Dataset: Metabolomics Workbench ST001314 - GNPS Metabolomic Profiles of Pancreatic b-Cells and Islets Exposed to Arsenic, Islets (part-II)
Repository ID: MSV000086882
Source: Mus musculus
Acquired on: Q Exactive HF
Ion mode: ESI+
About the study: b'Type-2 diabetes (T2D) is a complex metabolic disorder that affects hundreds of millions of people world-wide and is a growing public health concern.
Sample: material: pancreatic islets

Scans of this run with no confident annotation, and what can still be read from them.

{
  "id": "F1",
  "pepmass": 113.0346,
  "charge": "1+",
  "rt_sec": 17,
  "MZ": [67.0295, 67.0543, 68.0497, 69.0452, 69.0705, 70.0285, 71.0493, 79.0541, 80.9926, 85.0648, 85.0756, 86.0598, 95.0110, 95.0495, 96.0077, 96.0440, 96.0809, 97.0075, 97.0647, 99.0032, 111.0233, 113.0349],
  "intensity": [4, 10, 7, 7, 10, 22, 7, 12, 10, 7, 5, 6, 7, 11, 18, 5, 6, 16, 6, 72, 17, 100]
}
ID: Main product ions: 96.0077 C4H2NO2+, 70.0285 C3H4NO+, 69.0452 C3H5N2+. Likely formula C4H4N2O2 ([M+H]+, ion C4H5N2O2+).

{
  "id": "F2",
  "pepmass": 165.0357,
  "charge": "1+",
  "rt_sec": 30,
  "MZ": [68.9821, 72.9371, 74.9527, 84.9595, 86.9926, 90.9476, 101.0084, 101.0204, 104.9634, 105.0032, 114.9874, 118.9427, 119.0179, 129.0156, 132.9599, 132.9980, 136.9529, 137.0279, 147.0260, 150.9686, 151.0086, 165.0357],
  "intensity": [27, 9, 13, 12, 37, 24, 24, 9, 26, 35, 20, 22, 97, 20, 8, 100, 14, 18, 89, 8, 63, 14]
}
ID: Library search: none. No confident formula. Losses from the precursor: H2O to 147.0260, 2 H2O to 129.0156.

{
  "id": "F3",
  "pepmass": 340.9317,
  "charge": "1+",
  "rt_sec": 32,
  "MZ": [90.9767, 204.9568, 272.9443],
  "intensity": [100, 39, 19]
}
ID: Reads as inorganic or metal-containing ion.

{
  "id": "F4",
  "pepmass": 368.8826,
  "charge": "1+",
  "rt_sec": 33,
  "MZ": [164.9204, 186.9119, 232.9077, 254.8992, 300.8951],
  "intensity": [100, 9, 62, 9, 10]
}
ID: Reads as inorganic or metal-containing ion.

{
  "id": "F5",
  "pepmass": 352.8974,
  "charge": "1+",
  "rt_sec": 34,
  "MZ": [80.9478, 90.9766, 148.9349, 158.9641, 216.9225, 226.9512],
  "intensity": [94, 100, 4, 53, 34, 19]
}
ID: Reads as inorganic or metal-containing ion.

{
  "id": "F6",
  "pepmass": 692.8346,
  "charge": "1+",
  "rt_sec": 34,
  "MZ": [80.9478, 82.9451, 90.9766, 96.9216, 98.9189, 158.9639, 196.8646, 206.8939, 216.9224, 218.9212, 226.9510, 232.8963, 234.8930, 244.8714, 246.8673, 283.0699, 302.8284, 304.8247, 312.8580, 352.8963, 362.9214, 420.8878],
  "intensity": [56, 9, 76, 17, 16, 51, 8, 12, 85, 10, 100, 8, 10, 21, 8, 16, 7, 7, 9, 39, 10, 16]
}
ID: Reads as inorganic or metal-containing ion.

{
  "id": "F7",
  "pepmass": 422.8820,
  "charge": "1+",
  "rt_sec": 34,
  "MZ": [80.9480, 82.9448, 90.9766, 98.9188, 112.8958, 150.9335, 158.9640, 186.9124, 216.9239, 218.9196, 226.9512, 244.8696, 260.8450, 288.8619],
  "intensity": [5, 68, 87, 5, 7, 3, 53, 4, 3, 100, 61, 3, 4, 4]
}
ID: Reads as inorganic or metal-containing ion.

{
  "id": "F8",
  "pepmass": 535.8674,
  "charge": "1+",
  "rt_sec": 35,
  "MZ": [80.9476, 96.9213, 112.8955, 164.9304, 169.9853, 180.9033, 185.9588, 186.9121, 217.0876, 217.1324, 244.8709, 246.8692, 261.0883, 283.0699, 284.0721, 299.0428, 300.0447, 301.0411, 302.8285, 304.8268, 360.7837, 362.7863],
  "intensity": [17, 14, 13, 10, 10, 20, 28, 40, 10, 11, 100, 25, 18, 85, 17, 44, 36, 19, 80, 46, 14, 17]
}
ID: Reads as inorganic or metal-containing ion.
